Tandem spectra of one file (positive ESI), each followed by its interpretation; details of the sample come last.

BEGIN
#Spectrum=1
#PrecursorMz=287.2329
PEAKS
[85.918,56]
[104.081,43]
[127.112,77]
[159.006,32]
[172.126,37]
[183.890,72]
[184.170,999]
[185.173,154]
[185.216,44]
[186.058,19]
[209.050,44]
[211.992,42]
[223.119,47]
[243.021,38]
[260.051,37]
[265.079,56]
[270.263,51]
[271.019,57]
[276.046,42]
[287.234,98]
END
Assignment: Ion formula C15H31N2O3+; adduct and structure open. This scan alone may not settle the call. Retention 3.5 min.
Assigned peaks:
127.112 C8H15O+
184.170 C11H22NO+
287.234 C15H31N2O3+ (precursor)
Candidates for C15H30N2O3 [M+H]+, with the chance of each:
carboxymethyl-dimethyl-[3-(octanoylamino)propyl]azanium, CCCCCCCC(=O)NCCC[N+](C)(C)CC(=O)[O-] 32%
other 68%

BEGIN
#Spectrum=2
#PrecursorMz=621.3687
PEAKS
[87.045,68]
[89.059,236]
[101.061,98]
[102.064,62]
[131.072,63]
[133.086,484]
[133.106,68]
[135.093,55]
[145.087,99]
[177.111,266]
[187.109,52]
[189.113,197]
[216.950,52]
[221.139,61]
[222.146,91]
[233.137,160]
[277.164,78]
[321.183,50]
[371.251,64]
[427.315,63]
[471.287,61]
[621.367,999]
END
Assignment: Small ions: 89.059 C4H9O2+, 87.045 C4H7O2+. No confident formula. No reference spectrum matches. Retention 2.9 min.

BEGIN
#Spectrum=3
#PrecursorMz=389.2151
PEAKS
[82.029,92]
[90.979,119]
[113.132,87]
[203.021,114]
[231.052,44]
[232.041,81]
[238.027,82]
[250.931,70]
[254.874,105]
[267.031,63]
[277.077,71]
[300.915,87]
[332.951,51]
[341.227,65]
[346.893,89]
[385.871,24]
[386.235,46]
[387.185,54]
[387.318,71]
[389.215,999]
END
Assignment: Small ions: 113.132 C8H17+, 82.029 C4H4NO+. No confident formula. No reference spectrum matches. Retention 3.9 min.

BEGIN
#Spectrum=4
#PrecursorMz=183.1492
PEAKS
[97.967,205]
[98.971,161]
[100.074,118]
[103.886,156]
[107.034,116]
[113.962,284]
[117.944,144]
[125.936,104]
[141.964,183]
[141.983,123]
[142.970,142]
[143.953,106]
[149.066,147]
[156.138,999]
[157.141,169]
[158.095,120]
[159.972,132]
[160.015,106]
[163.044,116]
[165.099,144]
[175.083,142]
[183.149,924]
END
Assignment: Ion formula C10H19N2O+; adduct and structure open. This scan alone may not settle the call. Some main peaks are unassigned, so the spectrum may be mixed. Retention 3.4 min.

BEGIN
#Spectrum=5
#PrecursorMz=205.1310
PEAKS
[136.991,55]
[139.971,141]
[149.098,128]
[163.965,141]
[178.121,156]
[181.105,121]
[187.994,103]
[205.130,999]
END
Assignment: Tentative composition C10H18N2NaO+. This scan alone may not settle the call. Retention 3.4 min.

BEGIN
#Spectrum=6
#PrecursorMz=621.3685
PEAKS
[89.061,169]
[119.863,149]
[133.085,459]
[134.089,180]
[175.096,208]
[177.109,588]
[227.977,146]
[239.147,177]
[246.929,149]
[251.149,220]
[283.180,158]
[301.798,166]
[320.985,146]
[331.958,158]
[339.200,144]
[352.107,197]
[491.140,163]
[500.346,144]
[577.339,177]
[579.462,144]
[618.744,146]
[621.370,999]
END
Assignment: Small ions: 89.061 C4H9O2+. No confident formula. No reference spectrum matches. Retention 2.9 min.

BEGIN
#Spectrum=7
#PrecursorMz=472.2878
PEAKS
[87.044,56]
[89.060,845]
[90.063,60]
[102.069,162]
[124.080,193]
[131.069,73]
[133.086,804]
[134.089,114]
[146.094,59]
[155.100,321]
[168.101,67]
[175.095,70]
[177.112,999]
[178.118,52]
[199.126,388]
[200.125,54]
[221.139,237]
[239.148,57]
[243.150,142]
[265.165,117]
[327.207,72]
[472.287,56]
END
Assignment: Small ions: 89.060 C4H9O2+, 87.044 C4H7O2+. No confident formula. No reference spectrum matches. Retention 3.5 min.

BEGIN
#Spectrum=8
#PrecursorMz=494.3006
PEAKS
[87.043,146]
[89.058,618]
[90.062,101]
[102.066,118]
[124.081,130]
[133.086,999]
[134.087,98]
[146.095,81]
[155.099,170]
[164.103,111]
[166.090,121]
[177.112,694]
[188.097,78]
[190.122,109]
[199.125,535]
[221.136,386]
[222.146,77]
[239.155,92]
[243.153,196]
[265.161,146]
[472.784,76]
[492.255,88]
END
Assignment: Small ions: 89.058 C4H9O2+, 87.043 C4H7O2+. No confident formula. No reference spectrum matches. Retention 3.5 min.

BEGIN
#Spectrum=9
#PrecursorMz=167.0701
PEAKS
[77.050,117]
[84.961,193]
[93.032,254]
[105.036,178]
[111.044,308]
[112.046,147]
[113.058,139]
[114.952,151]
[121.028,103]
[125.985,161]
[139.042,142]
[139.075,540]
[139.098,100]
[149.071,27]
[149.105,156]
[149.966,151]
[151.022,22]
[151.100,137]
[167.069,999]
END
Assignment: Likely formula C9H10O3 ([M+H]+, ion C9H11O3+). Retention 3.2 min.

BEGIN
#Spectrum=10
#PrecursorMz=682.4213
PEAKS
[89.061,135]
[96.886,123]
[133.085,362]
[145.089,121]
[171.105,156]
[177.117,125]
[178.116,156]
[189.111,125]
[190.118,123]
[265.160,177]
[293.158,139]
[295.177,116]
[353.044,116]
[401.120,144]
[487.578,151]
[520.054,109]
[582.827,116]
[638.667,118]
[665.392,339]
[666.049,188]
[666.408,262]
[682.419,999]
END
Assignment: Tentative composition C29H64NO16+. The call may need more than this one scan. Retention 2.9 min.

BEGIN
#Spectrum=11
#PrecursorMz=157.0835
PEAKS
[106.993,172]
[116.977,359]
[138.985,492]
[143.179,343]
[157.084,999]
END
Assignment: Tentative composition C6H14NaO3+. Another ion of the same compound would help confirm this. Retention 3.8 min.

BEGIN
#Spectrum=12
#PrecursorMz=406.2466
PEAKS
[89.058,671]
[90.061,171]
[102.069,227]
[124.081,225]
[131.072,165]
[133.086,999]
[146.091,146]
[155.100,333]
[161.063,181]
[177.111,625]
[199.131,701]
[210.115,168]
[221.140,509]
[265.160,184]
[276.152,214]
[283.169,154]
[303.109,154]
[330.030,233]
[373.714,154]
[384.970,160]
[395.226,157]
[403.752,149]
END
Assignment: Small ions: 146.091 C5H12N3O2+, 89.058 C4H9O2+. No confident formula. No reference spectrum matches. Retention 3.2 min.

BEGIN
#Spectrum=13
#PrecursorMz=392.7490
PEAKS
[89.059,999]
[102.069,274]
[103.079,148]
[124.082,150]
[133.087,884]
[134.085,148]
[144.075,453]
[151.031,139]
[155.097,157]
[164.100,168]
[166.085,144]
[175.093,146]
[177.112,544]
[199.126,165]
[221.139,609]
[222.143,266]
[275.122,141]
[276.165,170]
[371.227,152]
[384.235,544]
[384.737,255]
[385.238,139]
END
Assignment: Small ions: 144.075 C5H10N3O2+, 89.059 C4H9O2+. No confident formula. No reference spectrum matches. Retention 3.3 min.

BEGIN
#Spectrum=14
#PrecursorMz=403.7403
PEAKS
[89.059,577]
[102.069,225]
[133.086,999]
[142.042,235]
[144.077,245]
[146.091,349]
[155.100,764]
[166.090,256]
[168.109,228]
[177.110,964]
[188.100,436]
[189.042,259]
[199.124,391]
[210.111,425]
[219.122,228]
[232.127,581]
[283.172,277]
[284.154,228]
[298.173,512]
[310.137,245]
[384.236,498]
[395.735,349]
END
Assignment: Small ions: 146.091 C5H12N3O2+, 89.059 C4H9O2+. No confident formula. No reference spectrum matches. Retention 3.3 min.

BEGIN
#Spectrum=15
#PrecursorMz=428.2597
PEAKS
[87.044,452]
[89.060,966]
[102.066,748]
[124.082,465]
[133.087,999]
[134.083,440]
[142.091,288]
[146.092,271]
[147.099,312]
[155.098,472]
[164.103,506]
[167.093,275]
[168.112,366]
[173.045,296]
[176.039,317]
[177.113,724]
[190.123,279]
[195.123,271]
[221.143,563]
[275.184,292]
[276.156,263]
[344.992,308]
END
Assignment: Small ions: 89.060 C4H9O2+, 87.044 C4H7O2+. No confident formula. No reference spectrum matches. Retention 3.3 min.

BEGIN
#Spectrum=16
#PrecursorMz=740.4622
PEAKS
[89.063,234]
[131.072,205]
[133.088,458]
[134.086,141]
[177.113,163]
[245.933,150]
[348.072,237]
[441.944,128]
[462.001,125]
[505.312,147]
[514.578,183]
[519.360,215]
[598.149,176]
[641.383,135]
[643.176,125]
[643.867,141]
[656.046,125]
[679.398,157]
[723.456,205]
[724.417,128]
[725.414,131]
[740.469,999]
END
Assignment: Tentative composition C32H70NO17+. This scan alone may not settle the call. Retention 3.2 min.

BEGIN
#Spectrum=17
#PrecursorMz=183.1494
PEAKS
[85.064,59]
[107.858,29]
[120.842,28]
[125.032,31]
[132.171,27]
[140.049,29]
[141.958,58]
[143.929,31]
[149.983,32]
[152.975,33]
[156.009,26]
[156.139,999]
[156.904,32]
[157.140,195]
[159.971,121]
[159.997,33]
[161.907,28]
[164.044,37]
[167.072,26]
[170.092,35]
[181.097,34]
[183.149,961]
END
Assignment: Likely formula C10H18N2O ([M+H]+, ion C10H19N2O+). This scan alone may not settle the call. Retention 3.4 min.
Assigned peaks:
85.064 C5H9O+
156.139 C9H18NO+
183.149 C10H19N2O+ (precursor)

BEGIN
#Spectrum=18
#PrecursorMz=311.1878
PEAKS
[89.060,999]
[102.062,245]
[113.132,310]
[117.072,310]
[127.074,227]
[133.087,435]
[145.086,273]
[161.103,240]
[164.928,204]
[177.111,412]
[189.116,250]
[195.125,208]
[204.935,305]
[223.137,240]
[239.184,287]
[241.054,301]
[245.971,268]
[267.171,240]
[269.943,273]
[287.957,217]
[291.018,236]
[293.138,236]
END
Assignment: Small ions: 113.132 C8H17+, 89.060 C4H9O2+. No confident formula. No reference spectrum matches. Retention 2.9 min.

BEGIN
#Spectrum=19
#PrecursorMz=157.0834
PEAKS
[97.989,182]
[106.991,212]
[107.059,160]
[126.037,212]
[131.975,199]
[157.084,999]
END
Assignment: Tentative composition C6H14NaO3+. Another ion of the same compound would help confirm this. Retention 3.8 min.

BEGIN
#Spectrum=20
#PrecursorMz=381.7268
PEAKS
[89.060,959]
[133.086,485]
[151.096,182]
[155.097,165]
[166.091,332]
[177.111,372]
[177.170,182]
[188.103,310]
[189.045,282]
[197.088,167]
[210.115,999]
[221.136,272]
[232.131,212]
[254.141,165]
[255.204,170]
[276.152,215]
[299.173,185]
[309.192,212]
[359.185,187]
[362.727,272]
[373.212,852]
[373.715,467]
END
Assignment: Small ions: 89.060 C4H9O2+. No confident formula. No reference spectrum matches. Retention 3.2 min.

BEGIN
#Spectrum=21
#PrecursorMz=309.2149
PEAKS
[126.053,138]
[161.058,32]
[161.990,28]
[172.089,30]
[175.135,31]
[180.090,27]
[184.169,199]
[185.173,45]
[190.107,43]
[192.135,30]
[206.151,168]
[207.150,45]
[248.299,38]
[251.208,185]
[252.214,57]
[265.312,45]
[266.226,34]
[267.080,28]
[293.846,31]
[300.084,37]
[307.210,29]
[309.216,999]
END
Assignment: [M+Na]+ of C15H30N2O3; best candidate, uncertain: carboxymethyl-dimethyl-[3-(octanoylamino)propyl]azanium, CCCCCCCC(=O)NCCC[N+](C)(C)CC(=O)[O-]. Retention 3.4 min.
Assigned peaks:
126.053 C4H9NNaO2+
184.169 C11H22NO+
192.135 C10H19NNaO+
206.151 C11H21NNaO+
207.150 C12H19N2O+
251.208 C13H28N2NaO+
309.216 C15H30N2NaO3+ (precursor)
Candidates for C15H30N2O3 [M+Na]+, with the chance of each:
carboxymethyl-dimethyl-[3-(octanoylamino)propyl]azanium, CCCCCCCC(=O)NCCC[N+](C)(C)CC(=O)[O-] 64%
other 36%

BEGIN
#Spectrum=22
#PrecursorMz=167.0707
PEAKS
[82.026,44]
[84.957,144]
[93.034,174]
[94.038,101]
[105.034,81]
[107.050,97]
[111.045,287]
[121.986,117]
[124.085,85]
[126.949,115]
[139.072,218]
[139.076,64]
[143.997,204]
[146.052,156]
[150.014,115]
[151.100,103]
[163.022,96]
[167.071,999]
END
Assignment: Tentative composition C9H11O3+. Retention 3.1 min.

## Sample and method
Source given for the study: Homo sapiens
Instrument: maXis
Method: UPLC-Q-TOF maXis positive mode
Material: personal beauty product
Title: Personal Beauty products used during T0 and T7-T9
Accession: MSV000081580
